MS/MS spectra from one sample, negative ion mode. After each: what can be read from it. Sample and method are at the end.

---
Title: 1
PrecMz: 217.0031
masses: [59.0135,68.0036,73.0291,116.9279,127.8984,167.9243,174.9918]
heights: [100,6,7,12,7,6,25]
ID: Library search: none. Tentative formulas, best first: C4H11O6P2- (44% of fragment height). Losses from the precursor: C2H2O to 174.9918. tR 284 s. CE 35.

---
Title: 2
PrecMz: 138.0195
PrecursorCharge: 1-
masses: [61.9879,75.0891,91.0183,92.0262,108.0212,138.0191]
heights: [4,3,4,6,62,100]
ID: Likely formula C6H5NO3 ([M-H]-, ion C6H4NO3-). tR 285 s. CE 35.

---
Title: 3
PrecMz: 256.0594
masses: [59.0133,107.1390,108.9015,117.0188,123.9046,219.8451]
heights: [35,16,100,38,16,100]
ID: Likely inorganic or metal-containing ion. (p = 0.80). tR 285 s. CE 35.

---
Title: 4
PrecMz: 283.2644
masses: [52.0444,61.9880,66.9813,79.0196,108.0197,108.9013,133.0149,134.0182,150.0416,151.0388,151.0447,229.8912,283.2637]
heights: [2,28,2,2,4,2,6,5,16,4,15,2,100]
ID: Ion formula probably C18H35O2-. tR 286 s. CE 35.

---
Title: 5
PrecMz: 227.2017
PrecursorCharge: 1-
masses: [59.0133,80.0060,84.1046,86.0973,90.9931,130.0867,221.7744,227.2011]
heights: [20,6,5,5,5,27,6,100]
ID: Ion formula C14H27O2-; adduct and structure open. tR 286 s. CE 35.

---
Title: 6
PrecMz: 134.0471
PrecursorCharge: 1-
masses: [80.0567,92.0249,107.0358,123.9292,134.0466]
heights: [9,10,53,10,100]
ion: [null,"C4H2N3- (loss of CH2N2)","C4H3N4- (loss of HCN)",null,"precursor"]
ID: Tentatively Adenine, Nc1nc[nH]c2ncnc1-2 (C5H5N5, [M-H]-). (p = 0.69). tR 286 s. CE 35.
Possible structures for C5H5N5 [M-H]- (probability): 0.69 Adenine, Nc1nc[nH]c2ncnc1-2 | 0.10 1,6-dihydroimidazo[4,5-e][1,2,4]triazepine, C1=NNC=Nc2nc[nH]c21 | 0.05 2-Aminopurine, Nc1ncc2[nH]cnc2n1 | 0.04 3H-imidazo[4,5-b]pyrazin-5-amine, Nc1cnc2nc[nH]c2n1 | 0.12 other

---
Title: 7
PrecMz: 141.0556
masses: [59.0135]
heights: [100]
ion: ["C2H3O2- (loss of C5H6O)"]
ID: Likely formula C7H10O3 ([M-H]-, ion C7H9O3-). (p = 0.75) The spectrum may be mixed. tR 287 s. CE 35.
Possible structures for C7H10O3 [M-H]- (probability): 0.23 2-(3-oxocyclopentyl)acetic acid, O=C(O)CC1CCC(=O)C1 | 0.77 other

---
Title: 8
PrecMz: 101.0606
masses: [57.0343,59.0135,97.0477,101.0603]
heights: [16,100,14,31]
ion: ["C3H5O- (loss of C2H4O)","C2H3O2- (loss of C3H6)",null,"precursor"]
ID: Likely formula C5H10O2 ([M-H]-, ion C5H9O2-). (p = 0.79). tR 287 s. CE 35.

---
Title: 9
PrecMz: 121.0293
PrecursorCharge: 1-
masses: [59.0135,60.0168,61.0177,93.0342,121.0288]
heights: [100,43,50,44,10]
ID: Likely formula C7H6O2 ([M-H]-, ion C7H5O2-). tR 287 s. CE 35.

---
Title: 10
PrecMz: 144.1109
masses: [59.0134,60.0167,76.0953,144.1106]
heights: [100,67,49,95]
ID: Ion formula C8H15O2-; adduct and structure open. What was isolated is the M+1 isotope of that ion. tR 288 s. CE 35.

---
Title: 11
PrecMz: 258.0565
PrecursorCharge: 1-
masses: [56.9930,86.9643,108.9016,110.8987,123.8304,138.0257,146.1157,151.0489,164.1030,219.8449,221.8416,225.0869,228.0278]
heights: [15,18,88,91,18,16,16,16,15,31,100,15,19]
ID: Likely inorganic or metal-containing ion. (p = 0.80) The spectrum may be mixed. tR 288 s. CE 35.

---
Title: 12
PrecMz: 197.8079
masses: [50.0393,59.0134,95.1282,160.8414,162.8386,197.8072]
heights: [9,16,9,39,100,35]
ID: Likely inorganic or metal-containing ion. (p = 0.80). tR 288 s. CE 35.

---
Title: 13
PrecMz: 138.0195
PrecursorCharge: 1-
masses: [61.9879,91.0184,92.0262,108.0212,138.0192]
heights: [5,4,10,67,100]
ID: Likely formula C6H5NO3 ([M-H]-, ion C6H4NO3-). tR 289 s. CE 35.

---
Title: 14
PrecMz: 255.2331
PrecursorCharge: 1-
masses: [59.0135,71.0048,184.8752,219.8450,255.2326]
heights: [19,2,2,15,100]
ion: ["C2H3O2-",null,null,null,"precursor"]
ID: Likely formula C16H32O2 ([M-H]-, ion C16H31O2-). (p = 0.79). tR 289 s. CE 35.
Possible structures for C16H32O2 [M-H]- (probability): 0.09 Palmitic acid, CCCCCCCCCCCCCCCC(=O)O | 0.05 3,7,11-trimethyltridecanoic acid, CCC(C)CCCC(C)CCCC(C)CC(=O)O | 0.03 Tetradecyl acetate, CCCCCCCCCCCCCCOC(C)=O | 0.83 other

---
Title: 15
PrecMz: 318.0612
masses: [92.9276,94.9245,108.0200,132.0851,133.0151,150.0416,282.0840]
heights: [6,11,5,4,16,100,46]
ion: [null,null,"C4H2N3O-",null,null,"C5H4N5O- (piece *n1cnc2c(=O)[nH]c(N)nc21)","C10H12N5O5- (loss of HCl)"]
ID: [M+Cl]- of C10H13N5O5, probably Guanosine, Nc1nc2c(ncn2C2OC(CO)C(O)C2O)c(=O)[nH]1. Likely class: Purine nucleosides. (p = 0.86). tR 290 s. CE 35.
Possible structures for C10H13N5O5 [M+Cl]- (probability): 0.86 Guanosine, Nc1nc2c(ncn2C2OC(CO)C(O)C2O)c(=O)[nH]1 | 0.14 other

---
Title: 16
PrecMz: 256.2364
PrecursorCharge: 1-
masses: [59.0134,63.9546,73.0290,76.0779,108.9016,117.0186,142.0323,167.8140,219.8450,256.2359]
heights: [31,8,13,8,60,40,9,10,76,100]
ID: Ion formula C16H31O2-; adduct and structure open. What was isolated is the M+1 isotope of that ion. The spectrum may be mixed. tR 290 s. CE 35.

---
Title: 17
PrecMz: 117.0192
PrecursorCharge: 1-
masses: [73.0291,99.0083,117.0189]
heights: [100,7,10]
ion: ["C3H5O2- (loss of CO2)","C4H3O3- (loss of H2O)","precursor"]
ID: [M-H]- of C4H6O4, probably Succinic acid, O=C(O)CCC(=O)O. (p = 0.72). tR 290 s. CE 35.
Possible structures for C4H6O4 [M-H]- (probability): 0.72 Succinic acid, O=C(O)CCC(=O)O | 0.28 other

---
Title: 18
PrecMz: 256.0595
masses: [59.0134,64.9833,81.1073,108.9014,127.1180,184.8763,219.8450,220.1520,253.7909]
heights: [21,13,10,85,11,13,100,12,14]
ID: Likely inorganic or metal-containing ion. (p = 0.80). tR 291 s. CE 35.

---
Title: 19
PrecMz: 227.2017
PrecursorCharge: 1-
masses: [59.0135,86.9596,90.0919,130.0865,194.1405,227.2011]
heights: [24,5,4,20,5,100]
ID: Ion formula C14H27O2-; adduct and structure open. tR 291 s. CE 35.

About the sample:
Source: Vibrio cholerae
Instrument: Thermo Fusion Orbitrap
Material: bacterial cells
Method: hilic neg
Strain: N16961 background
Sample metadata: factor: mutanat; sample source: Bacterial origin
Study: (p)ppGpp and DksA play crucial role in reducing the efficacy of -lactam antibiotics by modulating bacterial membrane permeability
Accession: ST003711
